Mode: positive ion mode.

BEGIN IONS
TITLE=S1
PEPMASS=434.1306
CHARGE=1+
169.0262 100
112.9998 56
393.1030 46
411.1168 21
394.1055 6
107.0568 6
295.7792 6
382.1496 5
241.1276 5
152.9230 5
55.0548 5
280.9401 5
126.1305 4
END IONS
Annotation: Candidate ion formulas, none certain: C14H26N3NaO9P+ (score 0.23, explains 58%). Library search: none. Observed at 458 s.

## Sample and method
Species: Mus musculus
MS platform: Q Exactive
Study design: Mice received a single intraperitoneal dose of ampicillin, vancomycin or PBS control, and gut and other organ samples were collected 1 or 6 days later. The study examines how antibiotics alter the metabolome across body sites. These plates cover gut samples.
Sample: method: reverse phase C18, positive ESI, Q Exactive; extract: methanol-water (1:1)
Project: ABX 3D Mouse Plates 1-16
